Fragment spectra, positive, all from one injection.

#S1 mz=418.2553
[84.0814, 61](C5H10N+) [86.0971, 74](C5H12N+) [100.0762, 607](C5H10NO+) [132.1022, 160](C6H14NO2+) [158.1178, 91](C8H16NO2+) [169.1338, 51](C9H17N2O+) [213.1598, 80](C11H21N2O2+) [215.1392, 102](C10H19N2O3+) [241.1548, 86](C12H21N2O3+) [259.1654, 999](C12H23N2O4+)
Which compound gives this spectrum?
Best ion formula, uncertain: C19H36N3O7+. Observed at 4.6 min.

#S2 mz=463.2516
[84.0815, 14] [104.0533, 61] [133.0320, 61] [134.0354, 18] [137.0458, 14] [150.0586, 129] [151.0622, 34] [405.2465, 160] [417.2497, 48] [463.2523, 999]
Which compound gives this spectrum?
C20H40NaO10+; most likely C20H40O10 as [M+Na]+. No structure assigned. Observed at 4.9 min.

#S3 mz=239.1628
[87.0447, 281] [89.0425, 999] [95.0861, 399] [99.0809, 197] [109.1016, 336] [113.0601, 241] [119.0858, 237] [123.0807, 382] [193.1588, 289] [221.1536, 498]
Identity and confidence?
Precursor loses H2O to 221.1536. Small ions: 123.0807 C8H11O+, 119.0858 C9H11+, 113.0601 C6H9O2+, 109.1016 C8H13+, 99.0809 C6H11O+, 95.0861 C7H11+, 87.0447 C4H7O2+. Observed at 4.8 min.

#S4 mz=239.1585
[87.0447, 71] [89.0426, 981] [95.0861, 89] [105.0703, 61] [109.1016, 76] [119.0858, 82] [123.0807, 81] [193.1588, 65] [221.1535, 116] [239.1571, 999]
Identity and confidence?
Formula candidates: C13H23N2S+ (score 0.10, explains 60%). Small ions: 119.0858 C9H11+, 109.1016 C8H13+, 105.0703 C8H9+, 95.0861 C7H11+. Observed at 4.7 min.

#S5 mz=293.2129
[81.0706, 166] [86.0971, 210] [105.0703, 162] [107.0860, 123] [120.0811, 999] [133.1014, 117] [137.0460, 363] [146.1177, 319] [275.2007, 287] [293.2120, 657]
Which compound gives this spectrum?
Small ions: 133.1014 C10H13+, 107.0860 C8H11+, 105.0703 C8H9+, 86.0971 C5H12N+, 81.0706 C6H9+. Observed at 4.7 min.

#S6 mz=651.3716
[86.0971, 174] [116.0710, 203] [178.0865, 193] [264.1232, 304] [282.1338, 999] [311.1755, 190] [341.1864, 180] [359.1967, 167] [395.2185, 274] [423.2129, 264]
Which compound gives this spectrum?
Small ions: 116.0710 C5H10NO2+, 86.0971 C5H12N+. Observed at 4.9 min.

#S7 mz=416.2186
[84.0816, 33](C5H10N+) [86.0971, 66](C5H12N+) [103.0397, 25](C4H7O3+) [105.0704, 35](C8H9+) [110.0718, 31](C5H8N3+) [116.0712, 36](C5H10NO2+) [120.0811, 26](C8H10N+) [315.1681, 294](C16H24N2NaO3+) [372.1897, 599](C18H27N3NaO4+) [416.2166, 999](precursor)
Identity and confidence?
C20H31N3NaO5+; most likely C20H31N3O5 as [M+Na]+. No structure assigned. Observed at 4.7 min.

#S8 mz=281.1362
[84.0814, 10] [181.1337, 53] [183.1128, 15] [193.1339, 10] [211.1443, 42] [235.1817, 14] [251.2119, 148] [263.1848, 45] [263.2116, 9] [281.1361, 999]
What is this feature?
Ion formula C13H22NaO5+; adduct and structure open. Another ion of the same compound would help confirm this. Observed at 4.9 min.

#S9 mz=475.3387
[84.0814, 400](C5H10N+) [128.0709, 167](C6H10NO2+) [130.0865, 328](C6H12NO2+) [147.1129, 169](C6H15N2O2+) [189.1247, 120](C8H17N2O3+) [271.2017, 312](C14H27N2O3+) [275.2007, 148] [293.2112, 999] [311.2218, 572](C18H31O4+) [343.2230, 147](C17H31N2O5+)
Identity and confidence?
Best ion formula, uncertain: C24H47N2O7+. Observed at 4.8 min.

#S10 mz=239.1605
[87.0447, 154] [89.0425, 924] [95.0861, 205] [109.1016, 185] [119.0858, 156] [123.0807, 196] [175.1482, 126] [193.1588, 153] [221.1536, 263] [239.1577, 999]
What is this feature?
Small ions: 87.0447 C4H7O2+. Observed at 4.7 min.

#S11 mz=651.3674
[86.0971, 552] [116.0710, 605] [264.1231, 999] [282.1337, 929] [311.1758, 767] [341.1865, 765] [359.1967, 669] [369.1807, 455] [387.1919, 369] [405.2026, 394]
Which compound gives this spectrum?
Small ions: 116.0710 C5H10NO2+, 86.0971 C5H12N+. Observed at 4.9 min.

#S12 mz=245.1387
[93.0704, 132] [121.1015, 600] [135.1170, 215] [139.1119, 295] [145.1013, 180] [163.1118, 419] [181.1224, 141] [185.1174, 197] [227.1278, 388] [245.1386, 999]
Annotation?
Precursor loses H2O to 227.1278, C2H4O2 to 185.1174, CH2O2 + H2O to 181.1224. Small ions: 135.1170 C10H15+, 121.1015 C9H13+, 93.0704 C7H9+. Observed at 4.7 min.

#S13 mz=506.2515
[86.0971, 44](C5H12N+) [154.0862, 49](C8H12NO2+) [182.0814, 999](C9H12NO3+) [200.0919, 91](C9H14NO4+) [210.0762, 265](C10H12NO4+) [295.1653, 759](C15H23N2O4+) [323.1602, 230](C16H23N2O5+) [488.2375, 96]
Annotation?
C25H36N3O8+; most likely C25H35N3O8 as [M+H]+. No structure assigned. Likely class: Carboxylic acids and derivatives. Observed at 4.7 min.

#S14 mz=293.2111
[81.0705, 159](C6H9+) [93.0704, 105](C7H9+) [95.0861, 109](C7H11+) [105.0703, 136](C8H9+) [107.0860, 138](C8H11+) [133.1014, 111](C10H13+) [137.0459, 999] [147.1170, 91](C11H15+) [275.2005, 313](C18H27O2+) [293.2132, 610](precursor)
Best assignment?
Ion formula C18H29O3+; adduct and structure open. Likely class: Fatty Acyls. Observed at 4.8 min.

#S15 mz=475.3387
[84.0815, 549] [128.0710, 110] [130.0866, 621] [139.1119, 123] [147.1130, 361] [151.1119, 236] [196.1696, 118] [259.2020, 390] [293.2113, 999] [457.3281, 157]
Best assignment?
Formula candidates: C25H43N6O3+ (score 0.13, explains 100%). Precursor loses H2O to 457.3281. Small ions: 147.1130 C6H15N2O2+, 130.0866 C6H12NO2+, 128.0710 C6H10NO2+, 84.0815 C5H10N+. Observed at 4.7 min.

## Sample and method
Species: Mus musculus
Instrument: Q Exactive
Preparation in this study: Extraction with Phree phospholipid removal kit; LC-MS/MS on Q Exactive.
Study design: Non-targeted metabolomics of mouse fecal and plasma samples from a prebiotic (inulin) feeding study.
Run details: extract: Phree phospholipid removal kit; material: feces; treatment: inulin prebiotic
Dataset: Plasma and Fecal Samples
Accession: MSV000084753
